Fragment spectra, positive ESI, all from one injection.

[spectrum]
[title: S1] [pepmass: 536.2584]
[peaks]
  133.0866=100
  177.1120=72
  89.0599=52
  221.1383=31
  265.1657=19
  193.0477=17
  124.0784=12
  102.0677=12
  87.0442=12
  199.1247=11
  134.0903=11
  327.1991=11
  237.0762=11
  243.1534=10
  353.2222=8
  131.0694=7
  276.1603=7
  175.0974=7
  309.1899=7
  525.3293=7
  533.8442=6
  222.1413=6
Small ions: 89.0599 C4H9O2+, 87.0442 C4H7O2+. Retention 211 s.

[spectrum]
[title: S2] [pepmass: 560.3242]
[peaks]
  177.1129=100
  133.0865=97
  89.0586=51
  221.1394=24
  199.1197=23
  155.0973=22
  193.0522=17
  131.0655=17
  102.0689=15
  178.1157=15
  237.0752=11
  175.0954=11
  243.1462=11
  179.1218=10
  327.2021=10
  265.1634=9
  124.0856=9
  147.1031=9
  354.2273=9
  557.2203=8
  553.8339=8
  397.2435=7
Tentative composition C24H50NO13+. A better scan would help confirm this. Estimated probability 0.75. Retention 213 s.
Assigned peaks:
  89.0586 C4H9O2+
  133.0865 C6H13O3+
  147.1031 C7H15O3+
  175.0954 C8H15O4+
  177.1129 C8H17O4+
  221.1394 C10H21O5+
  237.0752 C12H13O5+
  265.1634 C12H25O6+
  327.2021 C14H31O8+
  397.2435 C18H37O9+

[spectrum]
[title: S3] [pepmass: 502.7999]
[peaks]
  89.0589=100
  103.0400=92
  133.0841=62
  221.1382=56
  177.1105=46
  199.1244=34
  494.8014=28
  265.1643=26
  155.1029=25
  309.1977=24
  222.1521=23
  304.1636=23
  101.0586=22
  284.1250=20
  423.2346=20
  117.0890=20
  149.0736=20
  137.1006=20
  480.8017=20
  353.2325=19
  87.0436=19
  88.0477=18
Small ions: 89.0589 C4H9O2+, 87.0436 C4H7O2+. Retention 208 s.

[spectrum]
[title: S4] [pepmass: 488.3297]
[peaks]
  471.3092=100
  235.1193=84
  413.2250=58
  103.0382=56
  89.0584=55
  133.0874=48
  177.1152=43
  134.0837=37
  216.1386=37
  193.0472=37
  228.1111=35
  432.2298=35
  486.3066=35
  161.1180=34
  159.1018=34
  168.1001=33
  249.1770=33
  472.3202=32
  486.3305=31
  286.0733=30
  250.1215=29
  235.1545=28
Small ions: 103.0382 C4H7O3+, 89.0584 C4H9O2+. Retention 207 s.

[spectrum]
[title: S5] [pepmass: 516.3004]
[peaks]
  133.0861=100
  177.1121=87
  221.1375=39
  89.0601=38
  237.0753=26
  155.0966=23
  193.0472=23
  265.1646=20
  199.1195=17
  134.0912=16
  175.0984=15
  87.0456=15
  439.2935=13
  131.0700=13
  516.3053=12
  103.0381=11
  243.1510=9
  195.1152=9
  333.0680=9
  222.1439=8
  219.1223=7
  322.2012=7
Small ions: 103.0381 C4H7O3+, 89.0601 C4H9O2+, 87.0456 C4H7O2+. Retention 209 s.

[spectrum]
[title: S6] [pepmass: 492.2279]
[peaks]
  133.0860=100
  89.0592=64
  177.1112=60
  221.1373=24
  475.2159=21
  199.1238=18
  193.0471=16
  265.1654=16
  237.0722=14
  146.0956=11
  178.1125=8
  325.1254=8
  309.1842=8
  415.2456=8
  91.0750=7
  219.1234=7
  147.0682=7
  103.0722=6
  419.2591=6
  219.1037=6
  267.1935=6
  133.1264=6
Small ions: 91.0750 C4H11O2+, 89.0592 C4H9O2+. Retention 207 s.

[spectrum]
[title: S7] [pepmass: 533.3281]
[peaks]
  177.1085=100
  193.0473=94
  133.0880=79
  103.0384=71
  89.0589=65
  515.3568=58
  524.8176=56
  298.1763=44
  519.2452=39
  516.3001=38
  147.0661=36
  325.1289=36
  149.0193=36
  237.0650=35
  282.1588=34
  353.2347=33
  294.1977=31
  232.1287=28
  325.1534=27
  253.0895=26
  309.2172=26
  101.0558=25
Tentative formulas, best first: C28H45N4O6+ 0.08. Neutral losses: NH3 to 516.3001. Small ions: 103.0384 C4H7O3+, 89.0589 C4H9O2+. Retention 211 s.

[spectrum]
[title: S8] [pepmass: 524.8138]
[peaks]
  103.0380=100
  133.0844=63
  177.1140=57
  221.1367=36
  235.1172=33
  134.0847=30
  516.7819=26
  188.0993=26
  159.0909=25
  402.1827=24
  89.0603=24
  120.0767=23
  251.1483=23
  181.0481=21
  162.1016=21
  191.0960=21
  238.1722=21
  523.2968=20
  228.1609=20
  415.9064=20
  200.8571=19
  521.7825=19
Small ions: 103.0380 C4H7O3+, 89.0603 C4H9O2+. Retention 211 s.

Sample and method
Sample origin: Homo sapiens
Instrument: maXis
Preparation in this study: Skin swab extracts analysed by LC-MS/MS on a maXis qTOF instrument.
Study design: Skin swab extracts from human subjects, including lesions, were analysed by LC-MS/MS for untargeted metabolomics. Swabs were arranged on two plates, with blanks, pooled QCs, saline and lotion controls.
Material: skin swab extract
Title: skin swabs
Repository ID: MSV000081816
